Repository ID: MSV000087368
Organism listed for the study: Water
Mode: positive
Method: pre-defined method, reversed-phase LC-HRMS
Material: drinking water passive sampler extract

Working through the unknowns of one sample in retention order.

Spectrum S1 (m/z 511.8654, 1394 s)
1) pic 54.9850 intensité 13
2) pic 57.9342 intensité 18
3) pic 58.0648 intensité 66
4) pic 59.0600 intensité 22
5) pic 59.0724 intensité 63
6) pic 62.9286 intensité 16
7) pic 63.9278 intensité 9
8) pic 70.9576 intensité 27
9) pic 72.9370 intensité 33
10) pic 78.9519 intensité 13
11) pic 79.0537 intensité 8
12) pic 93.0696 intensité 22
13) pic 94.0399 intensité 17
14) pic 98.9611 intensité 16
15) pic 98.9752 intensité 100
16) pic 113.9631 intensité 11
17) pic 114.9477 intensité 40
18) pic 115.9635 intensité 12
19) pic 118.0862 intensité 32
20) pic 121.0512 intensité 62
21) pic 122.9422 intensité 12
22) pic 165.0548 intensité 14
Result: Likely inorganic or metal-containing ion. (p = 0.65)

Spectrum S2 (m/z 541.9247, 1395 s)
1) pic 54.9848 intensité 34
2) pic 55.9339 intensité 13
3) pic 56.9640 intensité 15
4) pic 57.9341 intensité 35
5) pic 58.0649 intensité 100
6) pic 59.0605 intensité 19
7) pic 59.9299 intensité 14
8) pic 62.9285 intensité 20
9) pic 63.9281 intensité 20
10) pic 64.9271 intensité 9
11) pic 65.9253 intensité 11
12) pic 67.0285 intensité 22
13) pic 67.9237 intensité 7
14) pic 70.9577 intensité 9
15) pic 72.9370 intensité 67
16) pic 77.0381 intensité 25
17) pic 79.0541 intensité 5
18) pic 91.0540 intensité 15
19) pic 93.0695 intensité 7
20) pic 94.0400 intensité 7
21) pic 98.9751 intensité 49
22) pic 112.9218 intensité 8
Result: Small ions: 94.0400 C4H4N3+, 93.0695 C7H9+, 91.0540 C7H7+, 79.0541 C6H7+, 59.0605 C2H7N2+, 58.0649 C3H8N+. Formula: undetermined. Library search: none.

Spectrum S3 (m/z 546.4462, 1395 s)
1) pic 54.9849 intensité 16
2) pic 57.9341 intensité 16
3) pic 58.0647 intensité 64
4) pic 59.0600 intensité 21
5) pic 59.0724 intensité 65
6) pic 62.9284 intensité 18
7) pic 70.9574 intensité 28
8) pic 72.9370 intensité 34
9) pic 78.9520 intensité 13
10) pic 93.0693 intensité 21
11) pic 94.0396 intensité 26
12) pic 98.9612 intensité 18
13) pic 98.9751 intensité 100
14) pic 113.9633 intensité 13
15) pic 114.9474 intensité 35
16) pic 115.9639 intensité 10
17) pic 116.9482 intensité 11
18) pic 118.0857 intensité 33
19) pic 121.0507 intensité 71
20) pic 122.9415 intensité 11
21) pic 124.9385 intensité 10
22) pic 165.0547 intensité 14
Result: Small ions: 94.0396 C4H4N3+, 59.0600 C2H7N2+, 58.0647 C3H8N+. Formula: undetermined. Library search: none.

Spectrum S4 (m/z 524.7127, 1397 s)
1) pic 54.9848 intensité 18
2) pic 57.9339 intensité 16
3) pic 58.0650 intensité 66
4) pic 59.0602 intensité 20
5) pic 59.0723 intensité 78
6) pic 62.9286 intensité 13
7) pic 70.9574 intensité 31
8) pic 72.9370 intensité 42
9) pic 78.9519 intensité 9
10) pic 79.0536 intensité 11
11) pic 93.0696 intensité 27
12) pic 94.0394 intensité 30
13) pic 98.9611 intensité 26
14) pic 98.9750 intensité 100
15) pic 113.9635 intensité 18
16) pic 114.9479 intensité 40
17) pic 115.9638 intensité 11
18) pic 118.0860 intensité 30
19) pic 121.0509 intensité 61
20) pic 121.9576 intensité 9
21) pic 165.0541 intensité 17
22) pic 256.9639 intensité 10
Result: Small ions: 118.0860 C5H12NO2+, 93.0696 C7H9+, 59.0602 C2H7N2+, 58.0650 C3H8N+. Formula: undetermined. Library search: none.

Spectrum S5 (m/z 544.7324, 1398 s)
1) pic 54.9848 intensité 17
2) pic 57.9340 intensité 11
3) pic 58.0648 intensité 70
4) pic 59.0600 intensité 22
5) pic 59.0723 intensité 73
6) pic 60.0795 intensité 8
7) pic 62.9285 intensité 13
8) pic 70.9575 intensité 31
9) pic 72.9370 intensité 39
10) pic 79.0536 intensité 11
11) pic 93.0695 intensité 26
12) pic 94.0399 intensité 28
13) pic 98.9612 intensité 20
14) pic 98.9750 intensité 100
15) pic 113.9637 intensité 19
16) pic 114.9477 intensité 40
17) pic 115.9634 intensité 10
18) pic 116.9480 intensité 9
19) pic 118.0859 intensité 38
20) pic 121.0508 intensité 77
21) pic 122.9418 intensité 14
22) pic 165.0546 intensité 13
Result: Small ions: 94.0399 C4H4N3+, 93.0695 C7H9+, 59.0600 C2H7N2+, 58.0648 C3H8N+. Formula: undetermined. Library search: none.

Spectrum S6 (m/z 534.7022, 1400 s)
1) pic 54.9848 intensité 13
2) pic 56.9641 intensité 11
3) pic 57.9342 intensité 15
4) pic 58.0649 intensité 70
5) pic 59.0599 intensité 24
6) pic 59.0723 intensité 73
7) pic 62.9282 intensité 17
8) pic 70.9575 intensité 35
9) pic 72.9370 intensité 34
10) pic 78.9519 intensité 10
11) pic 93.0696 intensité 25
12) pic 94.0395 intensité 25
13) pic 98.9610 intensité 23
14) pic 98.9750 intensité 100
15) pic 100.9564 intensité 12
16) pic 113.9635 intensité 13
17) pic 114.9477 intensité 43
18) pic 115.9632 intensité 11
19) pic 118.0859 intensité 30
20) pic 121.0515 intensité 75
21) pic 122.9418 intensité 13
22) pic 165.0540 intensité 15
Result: Likely inorganic or metal-containing ion. (p = 0.80)

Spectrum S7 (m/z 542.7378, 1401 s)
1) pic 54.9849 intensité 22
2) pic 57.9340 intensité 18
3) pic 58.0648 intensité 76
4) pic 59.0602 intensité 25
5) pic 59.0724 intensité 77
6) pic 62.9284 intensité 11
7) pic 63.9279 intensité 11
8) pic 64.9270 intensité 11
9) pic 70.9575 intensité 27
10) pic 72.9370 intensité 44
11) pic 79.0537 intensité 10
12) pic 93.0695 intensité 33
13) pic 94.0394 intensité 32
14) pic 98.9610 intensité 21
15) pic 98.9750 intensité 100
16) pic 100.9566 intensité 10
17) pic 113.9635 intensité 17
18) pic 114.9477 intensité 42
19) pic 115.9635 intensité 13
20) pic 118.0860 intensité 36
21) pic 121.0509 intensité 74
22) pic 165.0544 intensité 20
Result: Small ions: 118.0860 C5H12NO2+, 59.0602 C2H7N2+, 58.0648 C3H8N+. Formula: undetermined. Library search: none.

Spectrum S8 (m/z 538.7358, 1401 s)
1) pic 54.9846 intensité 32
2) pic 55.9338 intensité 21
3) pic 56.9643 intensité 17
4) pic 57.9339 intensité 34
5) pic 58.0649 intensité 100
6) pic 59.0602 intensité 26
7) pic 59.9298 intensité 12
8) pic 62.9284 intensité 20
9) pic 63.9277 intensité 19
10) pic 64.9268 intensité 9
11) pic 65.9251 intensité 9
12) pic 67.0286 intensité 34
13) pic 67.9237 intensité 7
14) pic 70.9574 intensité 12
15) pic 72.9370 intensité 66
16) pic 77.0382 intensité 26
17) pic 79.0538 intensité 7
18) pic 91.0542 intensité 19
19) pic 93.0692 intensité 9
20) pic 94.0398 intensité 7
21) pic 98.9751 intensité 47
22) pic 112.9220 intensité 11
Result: Small ions: 94.0398 C4H4N3+, 91.0542 C7H7+, 79.0538 C6H7+, 77.0382 C6H5+, 59.0602 C2H7N2+, 58.0649 C3H8N+. Formula: undetermined. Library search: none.

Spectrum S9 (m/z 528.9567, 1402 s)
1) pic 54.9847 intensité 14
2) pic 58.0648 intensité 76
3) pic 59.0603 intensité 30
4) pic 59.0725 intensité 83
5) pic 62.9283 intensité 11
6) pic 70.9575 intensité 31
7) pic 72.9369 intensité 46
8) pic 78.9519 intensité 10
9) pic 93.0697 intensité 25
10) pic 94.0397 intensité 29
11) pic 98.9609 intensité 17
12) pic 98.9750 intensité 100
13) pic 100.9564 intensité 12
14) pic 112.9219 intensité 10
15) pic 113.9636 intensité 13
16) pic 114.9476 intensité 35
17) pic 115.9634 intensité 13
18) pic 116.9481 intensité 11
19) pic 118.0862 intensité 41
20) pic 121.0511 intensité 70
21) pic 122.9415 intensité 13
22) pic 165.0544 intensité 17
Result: Likely inorganic or metal-containing ion. (p = 0.65)

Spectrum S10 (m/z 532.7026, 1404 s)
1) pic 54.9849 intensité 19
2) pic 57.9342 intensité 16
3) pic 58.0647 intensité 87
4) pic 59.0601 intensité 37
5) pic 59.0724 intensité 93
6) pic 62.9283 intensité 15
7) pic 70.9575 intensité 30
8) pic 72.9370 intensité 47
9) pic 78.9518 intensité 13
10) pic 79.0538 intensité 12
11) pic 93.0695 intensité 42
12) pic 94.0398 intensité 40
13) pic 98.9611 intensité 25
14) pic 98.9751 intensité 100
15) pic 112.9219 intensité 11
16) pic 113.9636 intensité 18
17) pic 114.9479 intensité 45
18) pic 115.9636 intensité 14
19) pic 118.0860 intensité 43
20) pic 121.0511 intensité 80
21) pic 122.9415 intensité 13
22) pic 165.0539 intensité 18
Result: Likely inorganic or metal-containing ion. (p = 0.65)

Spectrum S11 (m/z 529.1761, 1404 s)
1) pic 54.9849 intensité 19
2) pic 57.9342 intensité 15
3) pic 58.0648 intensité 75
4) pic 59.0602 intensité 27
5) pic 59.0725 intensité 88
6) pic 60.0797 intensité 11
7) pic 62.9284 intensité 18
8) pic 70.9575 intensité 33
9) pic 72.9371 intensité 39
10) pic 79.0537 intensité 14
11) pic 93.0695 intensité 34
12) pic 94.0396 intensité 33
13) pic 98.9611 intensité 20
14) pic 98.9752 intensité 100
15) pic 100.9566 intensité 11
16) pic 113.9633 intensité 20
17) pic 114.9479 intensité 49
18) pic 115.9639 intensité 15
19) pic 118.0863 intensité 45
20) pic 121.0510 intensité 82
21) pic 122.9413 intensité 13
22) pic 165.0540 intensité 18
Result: Small ions: 118.0863 C5H12NO2+, 94.0396 C4H4N3+, 93.0695 C7H9+, 59.0602 C2H7N2+, 58.0648 C3H8N+. Formula: undetermined. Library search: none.

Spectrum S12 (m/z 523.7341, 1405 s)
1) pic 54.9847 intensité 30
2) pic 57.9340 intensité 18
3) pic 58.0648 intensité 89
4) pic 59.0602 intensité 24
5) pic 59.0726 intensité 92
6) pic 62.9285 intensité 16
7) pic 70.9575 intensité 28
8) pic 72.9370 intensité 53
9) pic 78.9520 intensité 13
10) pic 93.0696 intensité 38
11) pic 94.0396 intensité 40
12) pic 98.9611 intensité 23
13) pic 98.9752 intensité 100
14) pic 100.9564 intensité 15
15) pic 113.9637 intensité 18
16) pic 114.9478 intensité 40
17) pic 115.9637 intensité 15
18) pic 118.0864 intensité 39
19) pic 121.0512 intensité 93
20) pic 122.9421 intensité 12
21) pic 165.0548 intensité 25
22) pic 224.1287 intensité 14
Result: Small ions: 118.0864 C5H12NO2+, 94.0396 C4H4N3+, 93.0696 C7H9+, 59.0602 C2H7N2+, 58.0648 C3H8N+. Formula: undetermined. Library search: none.

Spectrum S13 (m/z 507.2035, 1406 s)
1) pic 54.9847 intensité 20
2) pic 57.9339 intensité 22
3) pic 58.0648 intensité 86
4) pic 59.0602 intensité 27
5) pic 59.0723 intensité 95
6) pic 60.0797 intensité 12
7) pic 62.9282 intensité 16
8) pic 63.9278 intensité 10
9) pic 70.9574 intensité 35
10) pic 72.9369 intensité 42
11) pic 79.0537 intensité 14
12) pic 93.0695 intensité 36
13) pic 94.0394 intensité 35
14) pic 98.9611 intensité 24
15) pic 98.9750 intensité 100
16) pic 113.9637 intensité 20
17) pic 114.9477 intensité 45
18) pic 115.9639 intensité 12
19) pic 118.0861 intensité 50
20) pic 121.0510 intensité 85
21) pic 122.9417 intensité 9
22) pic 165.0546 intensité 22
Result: Small ions: 118.0861 C5H12NO2+, 59.0602 C2H7N2+, 58.0648 C3H8N+. Formula: undetermined. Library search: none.

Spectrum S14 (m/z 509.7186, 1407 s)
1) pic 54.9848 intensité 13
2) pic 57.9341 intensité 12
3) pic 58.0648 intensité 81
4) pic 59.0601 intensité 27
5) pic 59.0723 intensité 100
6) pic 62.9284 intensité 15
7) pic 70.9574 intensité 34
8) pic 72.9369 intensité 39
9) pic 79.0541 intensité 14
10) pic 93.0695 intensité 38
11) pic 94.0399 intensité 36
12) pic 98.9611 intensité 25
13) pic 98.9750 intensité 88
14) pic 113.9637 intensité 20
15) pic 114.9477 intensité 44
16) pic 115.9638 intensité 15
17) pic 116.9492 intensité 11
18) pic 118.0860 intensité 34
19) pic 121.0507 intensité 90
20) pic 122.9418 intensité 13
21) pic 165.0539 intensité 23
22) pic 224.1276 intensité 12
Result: Small ions: 118.0860 C5H12NO2+, 94.0399 C4H4N3+, 93.0695 C7H9+, 79.0541 C6H7+, 59.0601 C2H7N2+, 58.0648 C3H8N+. Formula: undetermined. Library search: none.

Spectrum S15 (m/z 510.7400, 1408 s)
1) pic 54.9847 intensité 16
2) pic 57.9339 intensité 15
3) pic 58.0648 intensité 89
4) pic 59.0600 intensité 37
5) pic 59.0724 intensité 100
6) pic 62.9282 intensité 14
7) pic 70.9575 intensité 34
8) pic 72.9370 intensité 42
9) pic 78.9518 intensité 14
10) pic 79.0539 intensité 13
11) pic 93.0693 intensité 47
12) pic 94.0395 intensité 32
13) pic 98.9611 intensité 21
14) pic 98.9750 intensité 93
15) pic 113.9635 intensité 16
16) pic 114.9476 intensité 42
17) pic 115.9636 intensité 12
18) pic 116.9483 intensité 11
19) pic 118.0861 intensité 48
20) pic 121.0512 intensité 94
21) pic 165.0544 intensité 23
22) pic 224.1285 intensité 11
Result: Small ions: 118.0861 C5H12NO2+, 79.0539 C6H7+, 59.0600 C2H7N2+, 58.0648 C3H8N+. Formula: undetermined. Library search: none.

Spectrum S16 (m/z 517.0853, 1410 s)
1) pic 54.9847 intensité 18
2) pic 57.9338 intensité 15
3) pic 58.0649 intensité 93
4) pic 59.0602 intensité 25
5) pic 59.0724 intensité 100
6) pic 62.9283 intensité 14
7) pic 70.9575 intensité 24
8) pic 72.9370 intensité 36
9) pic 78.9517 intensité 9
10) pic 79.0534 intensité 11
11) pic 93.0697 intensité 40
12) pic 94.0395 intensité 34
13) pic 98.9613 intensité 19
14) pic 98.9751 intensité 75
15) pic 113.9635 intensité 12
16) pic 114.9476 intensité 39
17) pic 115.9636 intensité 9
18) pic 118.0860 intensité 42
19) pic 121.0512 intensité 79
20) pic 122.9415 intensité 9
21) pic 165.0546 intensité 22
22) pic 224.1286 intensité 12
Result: Small ions: 118.0860 C5H12NO2+, 93.0697 C7H9+, 59.0602 C2H7N2+, 58.0649 C3H8N+. Formula: undetermined. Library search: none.

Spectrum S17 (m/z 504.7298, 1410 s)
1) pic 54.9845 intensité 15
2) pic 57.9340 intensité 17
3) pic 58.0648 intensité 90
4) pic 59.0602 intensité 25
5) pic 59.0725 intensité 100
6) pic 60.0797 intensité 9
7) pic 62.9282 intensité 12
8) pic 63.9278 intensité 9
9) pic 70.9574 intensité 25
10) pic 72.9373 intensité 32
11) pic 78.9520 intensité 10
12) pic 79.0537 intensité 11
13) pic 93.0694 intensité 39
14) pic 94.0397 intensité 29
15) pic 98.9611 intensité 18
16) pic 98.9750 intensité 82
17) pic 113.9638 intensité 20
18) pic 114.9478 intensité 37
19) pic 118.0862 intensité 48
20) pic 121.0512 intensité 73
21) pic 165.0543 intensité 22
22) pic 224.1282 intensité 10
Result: Small ions: 118.0862 C5H12NO2+, 94.0397 C4H4N3+, 59.0602 C2H7N2+, 58.0648 C3H8N+. Formula: undetermined. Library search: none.

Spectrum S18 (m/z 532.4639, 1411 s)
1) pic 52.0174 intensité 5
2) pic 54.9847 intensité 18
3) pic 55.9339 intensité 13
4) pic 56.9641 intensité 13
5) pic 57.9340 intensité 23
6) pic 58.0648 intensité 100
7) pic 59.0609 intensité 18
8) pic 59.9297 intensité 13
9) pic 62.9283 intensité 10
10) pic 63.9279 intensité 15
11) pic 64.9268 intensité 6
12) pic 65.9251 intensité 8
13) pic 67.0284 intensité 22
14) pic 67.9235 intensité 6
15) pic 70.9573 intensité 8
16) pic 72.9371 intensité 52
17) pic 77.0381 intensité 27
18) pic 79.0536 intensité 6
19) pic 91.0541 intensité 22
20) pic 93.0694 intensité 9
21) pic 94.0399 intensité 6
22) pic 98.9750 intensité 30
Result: Small ions: 94.0399 C4H4N3+, 91.0541 C7H7+, 59.0609 C2H7N2+, 58.0648 C3H8N+. Formula: undetermined. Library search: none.

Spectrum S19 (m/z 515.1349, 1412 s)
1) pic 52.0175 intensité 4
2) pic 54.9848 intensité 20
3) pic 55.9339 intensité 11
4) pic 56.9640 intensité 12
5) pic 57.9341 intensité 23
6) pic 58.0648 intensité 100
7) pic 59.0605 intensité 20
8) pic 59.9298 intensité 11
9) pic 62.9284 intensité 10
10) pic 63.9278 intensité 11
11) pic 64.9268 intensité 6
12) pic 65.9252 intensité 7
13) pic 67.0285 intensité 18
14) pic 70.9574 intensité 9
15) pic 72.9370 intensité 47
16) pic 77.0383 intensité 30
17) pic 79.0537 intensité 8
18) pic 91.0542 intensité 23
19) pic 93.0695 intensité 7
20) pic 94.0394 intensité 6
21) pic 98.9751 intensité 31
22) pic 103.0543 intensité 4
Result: Small ions: 93.0695 C7H9+, 91.0542 C7H7+, 77.0383 C6H5+, 59.0605 C2H7N2+, 58.0648 C3H8N+. Formula: undetermined. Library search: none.

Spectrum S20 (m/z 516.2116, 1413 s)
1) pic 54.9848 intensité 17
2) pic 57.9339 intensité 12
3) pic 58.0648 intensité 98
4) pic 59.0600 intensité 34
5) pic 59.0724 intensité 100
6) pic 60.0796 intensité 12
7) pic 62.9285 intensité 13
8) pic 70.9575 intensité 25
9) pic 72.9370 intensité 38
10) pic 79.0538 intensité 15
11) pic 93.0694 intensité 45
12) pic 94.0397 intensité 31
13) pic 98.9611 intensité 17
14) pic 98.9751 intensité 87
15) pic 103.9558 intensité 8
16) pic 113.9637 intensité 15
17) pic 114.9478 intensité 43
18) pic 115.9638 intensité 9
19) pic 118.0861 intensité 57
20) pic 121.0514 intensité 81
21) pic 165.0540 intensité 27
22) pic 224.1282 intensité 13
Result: Small ions: 118.0861 C5H12NO2+, 94.0397 C4H4N3+, 59.0600 C2H7N2+, 58.0648 C3H8N+. Formula: undetermined. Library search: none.

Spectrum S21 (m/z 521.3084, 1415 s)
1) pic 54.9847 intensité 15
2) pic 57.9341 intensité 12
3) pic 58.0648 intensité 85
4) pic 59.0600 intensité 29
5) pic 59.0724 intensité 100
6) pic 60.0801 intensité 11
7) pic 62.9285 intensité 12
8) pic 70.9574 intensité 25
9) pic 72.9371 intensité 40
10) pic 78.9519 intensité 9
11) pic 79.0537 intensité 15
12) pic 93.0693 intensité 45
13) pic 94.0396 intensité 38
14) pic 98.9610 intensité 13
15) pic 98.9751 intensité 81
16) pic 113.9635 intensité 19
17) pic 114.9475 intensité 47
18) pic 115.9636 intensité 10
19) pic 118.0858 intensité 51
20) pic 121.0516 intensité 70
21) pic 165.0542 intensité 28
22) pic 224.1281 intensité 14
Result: Small ions: 59.0600 C2H7N2+, 58.0648 C3H8N+. Formula: undetermined. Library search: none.

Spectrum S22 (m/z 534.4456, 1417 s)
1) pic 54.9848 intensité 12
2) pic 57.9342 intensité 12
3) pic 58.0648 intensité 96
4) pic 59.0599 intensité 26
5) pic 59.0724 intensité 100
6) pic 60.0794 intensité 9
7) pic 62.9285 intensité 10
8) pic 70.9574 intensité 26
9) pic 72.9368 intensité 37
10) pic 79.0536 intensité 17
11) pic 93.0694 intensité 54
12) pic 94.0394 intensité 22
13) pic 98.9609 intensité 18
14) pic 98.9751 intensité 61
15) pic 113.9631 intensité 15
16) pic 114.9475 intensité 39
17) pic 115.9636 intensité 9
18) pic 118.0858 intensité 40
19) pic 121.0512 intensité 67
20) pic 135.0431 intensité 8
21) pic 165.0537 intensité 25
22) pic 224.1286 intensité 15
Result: Small ions: 58.0648 C3H8N+. Formula: undetermined. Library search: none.
